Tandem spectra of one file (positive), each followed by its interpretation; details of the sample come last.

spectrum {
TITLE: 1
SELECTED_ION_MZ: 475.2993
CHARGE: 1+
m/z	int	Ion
251.0466	882	C12H12O4P+
251.0770	25
307.1092	999	C16H20O4P+
363.1711	443	C20H28O4P+
}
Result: Tentatively bis(2,4-ditert-butylphenyl) hydrogen phosphate, CC(C)(C)c1ccc(OP(=O)(O)Oc2ccc(C(C)(C)C)cc2C(C)(C)C)c(C(C)(C)C)c1 (C28H43O4P, [M+H]+). Class: Organic phosphoric acids and derivatives. Estimated probability 0.58. Retention 13.7 min.
Chance of each structure for C28H43O4P [M+H]+: bis(2,4-ditert-butylphenyl) hydrogen phosphate, CC(C)(C)c1ccc(OP(=O)(O)Oc2ccc(C(C)(C)C)cc2C(C)(C)C)c(C(C)(C)C)c1 (0.58); something else (0.42)

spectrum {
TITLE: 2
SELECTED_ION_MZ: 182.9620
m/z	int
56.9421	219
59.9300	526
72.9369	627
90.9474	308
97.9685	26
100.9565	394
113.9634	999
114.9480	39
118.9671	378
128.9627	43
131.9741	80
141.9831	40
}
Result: Reads as inorganic or metal-containing ion. Estimated probability 0.80. Retention 13.7 min.

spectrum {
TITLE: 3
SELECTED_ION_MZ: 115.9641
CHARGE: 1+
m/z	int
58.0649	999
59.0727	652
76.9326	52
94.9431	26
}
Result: Probably not a sample metabolite as such: nickel adduct ion, NiC2H4NO+. A better scan would help confirm this. Estimated probability 0.85. Retention 13.7 min.

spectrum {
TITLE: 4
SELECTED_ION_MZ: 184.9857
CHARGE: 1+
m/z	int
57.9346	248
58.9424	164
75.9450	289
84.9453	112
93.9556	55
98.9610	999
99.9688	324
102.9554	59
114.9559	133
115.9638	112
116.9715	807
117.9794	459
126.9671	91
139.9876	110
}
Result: Reads as inorganic or metal-containing ion. Estimated probability 0.80. Retention 13.7 min.

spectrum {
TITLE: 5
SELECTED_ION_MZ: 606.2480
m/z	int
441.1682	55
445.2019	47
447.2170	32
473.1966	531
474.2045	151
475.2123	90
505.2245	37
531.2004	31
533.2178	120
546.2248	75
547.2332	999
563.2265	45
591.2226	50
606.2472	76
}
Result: Losses from the precursor: C5H8O4 to 474.2045. Ranked ion formulas (unconfirmed): C37H36NO7+ (97% of fragment height). Retention 13.7 min.

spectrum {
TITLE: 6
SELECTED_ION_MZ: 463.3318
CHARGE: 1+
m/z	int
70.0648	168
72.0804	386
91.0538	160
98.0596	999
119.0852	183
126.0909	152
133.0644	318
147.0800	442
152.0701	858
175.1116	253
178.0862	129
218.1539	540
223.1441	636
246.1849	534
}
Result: Ranked ion formulas (unconfirmed): C30H43N2O2+ (97% of fragment height). Under C30H43N2O2+: fragment formulas: 246.1849 C16H24NO+, 223.1441 C12H19N2O2+, 218.1539 C14H20NO+, 178.0862 C10H12NO2+, 175.1116 C12H15O+, 152.0701 C8H10NO2+, 147.0800 C10H11O+, 133.0644 C9H9O+, 126.0909 C7H12NO+, 119.0852 C9H11+, 98.0596 C5H8NO+, 91.0538 C7H7+, 72.0804 C4H10N+, 70.0648 C4H8N+. Retention 13.8 min.

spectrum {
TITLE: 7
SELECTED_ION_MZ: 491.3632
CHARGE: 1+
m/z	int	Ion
70.0647	128	C4H8N+
72.0804	357	C4H10N+
81.0693	46	C6H9+
98.0596	999	C5H8NO+
105.0696	44	C8H9+
107.0488	81	C7H7O+
126.0909	86	C7H12NO+
133.0645	308	C9H9O+
133.1006	45	C10H13+
147.1165	68	C11H15+
150.0908	72	C9H12NO+
175.1117	251	C12H15O+
220.1698	148	C14H22NO+
246.1853	706	C16H24NO+
}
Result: Tentative composition C32H47N2O2+. Estimated probability 0.74. Retention 13.8 min.

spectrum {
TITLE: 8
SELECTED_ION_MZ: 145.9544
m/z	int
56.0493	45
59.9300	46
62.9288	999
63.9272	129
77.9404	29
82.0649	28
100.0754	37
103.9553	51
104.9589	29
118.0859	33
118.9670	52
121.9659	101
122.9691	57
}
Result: Reads as inorganic or metal-containing ion. A better scan would help confirm this. Estimated probability 0.78. Retention 13.9 min.

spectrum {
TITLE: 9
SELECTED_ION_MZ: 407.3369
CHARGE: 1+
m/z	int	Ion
71.0852	148	C5H11+
84.0657	39
85.1011	55	C6H13+
89.0593	999
120.0264	56
133.0856	189
260.0665	49
335.3990	42
}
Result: [M+H]+ of C22H46O6; probably Laureth-5, CCCCCCCCCCCCOCCOCCOCCOCCOCCO or a near isomer. Class: Organooxygen compounds. Estimated probability 0.86. Retention 13.9 min.
Chance of each structure for C22H46O6 [M+H]+: Laureth-5, CCCCCCCCCCCCOCCOCCOCCOCCOCCO (0.86); something else (0.14)

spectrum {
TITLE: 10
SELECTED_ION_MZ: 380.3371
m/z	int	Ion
71.0852	125	C5H11+
85.1008	64	C6H13+
89.0593	999
107.0699	34
133.0856	290
151.0960	59	C6H15O4+
177.1116	21
195.1221	71	C8H19O5+
}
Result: [M+NH4]+ of C20H42O5; probably 3,6,9,12-Tetraoxatetracosan-1-ol, CCCCCCCCCCCCOCCOCCOCCOCCO or a near isomer. Class: Organooxygen compounds. Estimated probability 0.80. Retention 13.9 min.
Chance of each structure for C20H42O5 [M+NH4]+: 3,6,9,12-Tetraoxatetracosan-1-ol, CCCCCCCCCCCCOCCOCCOCCOCCO (0.80); 2-[2-[2-[2-(5-methylundecoxy)ethoxy]ethoxy]ethoxy]ethanol, CCCCCCC(C)CCCCOCCOCCOCCOCCO (0.05); something else (0.15)

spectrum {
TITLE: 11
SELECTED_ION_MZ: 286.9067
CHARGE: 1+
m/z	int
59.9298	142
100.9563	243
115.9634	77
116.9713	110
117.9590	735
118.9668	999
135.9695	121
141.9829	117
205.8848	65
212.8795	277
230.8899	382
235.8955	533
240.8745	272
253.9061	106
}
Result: Reads as inorganic or metal-containing ion. Estimated probability 0.80. Retention 13.9 min.

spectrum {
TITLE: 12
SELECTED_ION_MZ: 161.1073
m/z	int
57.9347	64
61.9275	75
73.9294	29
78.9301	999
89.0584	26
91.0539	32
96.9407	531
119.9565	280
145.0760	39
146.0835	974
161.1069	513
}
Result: C10H13N2+; most likely C10H12N2 as [M+H]+. No structure assigned. Much of the strong signal is not assigned to this ion. Retention 13.9 min.

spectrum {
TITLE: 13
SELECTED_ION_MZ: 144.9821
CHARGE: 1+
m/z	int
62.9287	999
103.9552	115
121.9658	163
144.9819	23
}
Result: Reads as inorganic or metal-containing ion. Estimated probability 0.80. Retention 13.9 min.

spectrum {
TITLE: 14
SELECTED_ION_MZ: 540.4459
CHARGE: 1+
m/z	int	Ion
83.0099	55
87.0434	163	C4H7O2+
89.0592	999
103.0384	77	C4H7O3+
133.0856	566
133.8702	72
177.1114	77
197.1894	102	C13H25O+
208.8466	58
308.9565	58
}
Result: Tentatively CCCCCCCCCCCCCCOCCOCCOCCOCCOCCOCCOCCO or a related isomer (C28H58O8, [M+NH4]+). Class: Organooxygen compounds. Estimated probability 0.51. Retention 14.0 min.
Chance of each structure for C28H58O8 [M+NH4]+: CCCCCCCCCCCCCCOCCOCCOCCOCCOCCOCCOCCO (0.34); something else (0.66)

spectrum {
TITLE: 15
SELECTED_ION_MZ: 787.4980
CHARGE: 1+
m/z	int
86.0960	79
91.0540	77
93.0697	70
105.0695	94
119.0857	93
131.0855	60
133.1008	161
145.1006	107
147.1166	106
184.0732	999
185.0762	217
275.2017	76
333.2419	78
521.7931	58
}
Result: Low-mass fragments fit 147.1166 C11H15+, 145.1006 C11H13+, 133.1008 C10H13+, 131.0855 C10H11+, 119.0857 C9H11+, 105.0695 C8H9+, 93.0697 C7H9+, 91.0540 C7H7+, 86.0960 C5H12N+. Retention 14.0 min.

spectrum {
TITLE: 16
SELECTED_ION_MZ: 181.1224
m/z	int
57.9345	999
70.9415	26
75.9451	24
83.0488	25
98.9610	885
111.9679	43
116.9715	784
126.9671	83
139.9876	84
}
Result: Tentative composition C11H17O2+. This spectrum alone may not be enough to confirm it. Much of the strong signal is not assigned to this ion. Retention 14.0 min.

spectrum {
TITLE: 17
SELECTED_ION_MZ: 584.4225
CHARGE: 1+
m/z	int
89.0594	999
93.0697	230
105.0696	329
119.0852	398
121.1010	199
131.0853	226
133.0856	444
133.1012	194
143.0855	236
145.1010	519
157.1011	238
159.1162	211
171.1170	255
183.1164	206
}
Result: Low-mass fragments fit 171.1170 C13H15+, 159.1162 C12H15+, 157.1011 C12H13+, 145.1010 C11H13+, 143.0855 C11H11+, 133.1012 C10H13+, 133.0856 C6H13O3+, 131.0853 C10H11+, 121.1010 C9H13+, 119.0852 C9H11+, 105.0696 C8H9+, 93.0697 C7H9+, 89.0594 C4H9O2+. Possible markers: 133.0856 (polyethylene glycol unit), 89.0594 (polyethylene glycol unit). Retention 14.0 min.

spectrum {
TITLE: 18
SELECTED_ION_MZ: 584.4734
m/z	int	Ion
89.0593	999	C4H9O2+
93.0694	192	C7H9+
105.0694	185	C8H9+
107.0852	202	C8H11+
119.0851	280	C9H11+
121.1010	171	C9H13+
133.0856	520	C6H13O3+
133.1007	166	C10H13+
145.1009	351	C11H13+
157.1005	147	C12H13+
159.1165	149	C12H15+
171.1164	183	C13H15+
173.1325	145	C13H17+
183.1166	144	C14H15+
}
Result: Tentative composition C30H66NO9+. A better scan would help confirm this. Estimated probability 0.66. Retention 14.1 min.
Chance of each structure for C30H62O9 [M+NH4]+: CCCCCCCCCCCCCCOCCOCCOCCOCCOCCOCCOCCOCCO (0.25); something else (0.75)

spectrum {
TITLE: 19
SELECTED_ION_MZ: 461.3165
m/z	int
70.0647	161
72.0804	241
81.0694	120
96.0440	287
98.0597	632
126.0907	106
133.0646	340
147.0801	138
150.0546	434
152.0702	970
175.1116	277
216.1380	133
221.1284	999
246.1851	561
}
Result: Ranked ion formulas (unconfirmed): C30H41N2O2+ (97% of fragment height). If right, neutral C30H40N2O2, [M+H]+. Under C30H41N2O2+: assigned ions: 246.1851 C16H24NO+, 221.1284 C12H17N2O2+, 216.1380 C14H18NO+, 175.1116 C12H15O+, 152.0702 C8H10NO2+, 150.0546 C8H8NO2+, 147.0801 C10H11O+, 133.0646 C9H9O+, 126.0907 C7H12NO+, 98.0597 C5H8NO+, 96.0440 C5H6NO+, 81.0694 C6H9+, 72.0804 C4H10N+, 70.0647 C4H8N+. Retention 14.1 min.

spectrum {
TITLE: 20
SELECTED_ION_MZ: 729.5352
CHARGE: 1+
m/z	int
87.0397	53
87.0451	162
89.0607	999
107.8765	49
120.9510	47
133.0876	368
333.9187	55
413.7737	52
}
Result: Tentative composition C37H77O13+. This ion alone may not settle the call. Retention 14.1 min.

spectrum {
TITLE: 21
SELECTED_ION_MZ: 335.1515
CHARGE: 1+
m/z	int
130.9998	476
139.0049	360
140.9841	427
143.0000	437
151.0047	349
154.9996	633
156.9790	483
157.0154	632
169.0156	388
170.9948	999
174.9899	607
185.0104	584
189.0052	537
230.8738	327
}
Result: Ranked ion formulas (unconfirmed): C18H24ClN2O2+ (80% of fragment height). Retention 14.2 min.

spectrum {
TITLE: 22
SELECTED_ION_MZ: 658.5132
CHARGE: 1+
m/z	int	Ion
87.0437	88	C4H7O2+
89.0593	999	C4H9O2+
90.0627	201
91.0637	41
133.0855	402	C6H13O3+
134.0890	139
135.0904	48
177.1120	42	C8H17O4+
}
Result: C33H72NO11+; most likely C33H68O11 as [M+NH4]+. No structure assigned. Class: Organooxygen compounds. Estimated probability 0.73. Retention 14.2 min.
Chance of each structure for C33H68O11 [M+NH4]+: CCCCCCCCCCCC(C)OCCOCCOCCOCCOCCOCCOCCOCCOCCOCCO (0.21); C13-Alcohol-10-ethoxylate, CCCCCCCCCCCCCOCCOCCOCCOCCOCCOCCOCCOCCOCCOCCO (0.17); something else (0.62)

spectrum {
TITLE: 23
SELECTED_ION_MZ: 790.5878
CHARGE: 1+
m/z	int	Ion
87.0437	160	C4H7O2+
89.0593	999	C4H9O2+
117.0905	22
131.0700	39
133.0856	615	C6H13O3+
177.1121	77	C8H17O4+
}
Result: Tentative composition C39H84NO14+. Estimated probability 0.58. Retention 14.2 min.
Chance of each structure for C39H80O14 [M+NH4]+: CCCCCCCCCCCCCOCCOCCOCCOCCOCCOCCOCCOCCOCCOCCOCCOCCOCCO (0.47); something else (0.53)

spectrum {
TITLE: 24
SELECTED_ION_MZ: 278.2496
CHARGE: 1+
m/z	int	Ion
67.0538	285	C5H7+
69.0694	343	C5H9+
70.0647	257	C4H8N+
72.0803	639	C4H10N+
79.0537	127	C6H7+
81.0330	594	C5H5O+
81.0694	306	C6H9+
83.0850	133	C6H11+
95.0486	262	C6H7O+
95.0850	256	C7H11+
98.0595	999	C5H8NO+
109.1007	129	C8H13+
124.0753	146	C7H10NO+
278.2480	482	C18H32NO+ (precursor)
}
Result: Tentatively the lipid FA 14:2 amide of pyrrolidine (C18H31NO, [M+H]+). Estimated probability 0.55. Retention 14.2 min.

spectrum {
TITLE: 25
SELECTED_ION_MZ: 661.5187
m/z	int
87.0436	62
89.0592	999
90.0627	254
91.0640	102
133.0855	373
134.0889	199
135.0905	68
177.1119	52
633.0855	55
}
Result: Low-mass fragments fit 133.0855 C6H13O3+, 89.0592 C4H9O2+, 87.0436 C4H7O2+. Possible markers: 133.0855 (polyethylene glycol unit), 89.0592 (polyethylene glycol unit). Retention 14.2 min.

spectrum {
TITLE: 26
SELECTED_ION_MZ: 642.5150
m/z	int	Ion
81.0697	39
87.0437	121	C4H7O2+
89.0591	999	C4H9O2+
90.0626	58
133.0854	427	C6H13O3+
177.1115	43	C8H17O4+
319.0683	36
}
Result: C33H72NO10+; most likely C33H68O10 as [M+NH4]+. No structure assigned. Estimated probability 0.86. Retention 14.2 min.
Chance of each structure for C33H68O10 [M+NH4]+: CCCCCCCCCCCCCCCOCCOCCOCCOCCOCCOCCOCCOCCOCCO (0.46); CCCCCCCCCCCCCC(C)OCCOCCOCCOCCOCCOCCOCCOCCOCCO (in silico) (0.03); something else (0.51)

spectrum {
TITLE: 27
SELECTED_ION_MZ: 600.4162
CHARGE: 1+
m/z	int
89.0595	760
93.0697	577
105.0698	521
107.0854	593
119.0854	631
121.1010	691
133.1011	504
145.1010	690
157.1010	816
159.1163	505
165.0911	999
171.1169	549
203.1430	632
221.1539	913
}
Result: Tentative composition C40H55O4+. The selected precursor is its M+1 isotope peak. Estimated probability 0.62. Retention 14.2 min.

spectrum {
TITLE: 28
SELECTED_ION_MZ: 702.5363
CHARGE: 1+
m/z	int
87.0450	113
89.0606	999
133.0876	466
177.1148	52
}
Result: Tentative composition C35H76NO12+. Retention 14.2 min.

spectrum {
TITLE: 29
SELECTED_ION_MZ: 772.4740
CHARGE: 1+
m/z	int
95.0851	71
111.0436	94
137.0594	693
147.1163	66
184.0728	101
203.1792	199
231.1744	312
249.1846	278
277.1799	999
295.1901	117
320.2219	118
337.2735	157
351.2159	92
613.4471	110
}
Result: Low-mass fragments fit 147.1163 C11H15+, 111.0436 C6H7O2+, 95.0851 C7H11+. Retention 14.3 min.

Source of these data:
Sample origin: Piper arboreum
Run details: method: Orbitrap ID-X, LC-MS/MS
Project: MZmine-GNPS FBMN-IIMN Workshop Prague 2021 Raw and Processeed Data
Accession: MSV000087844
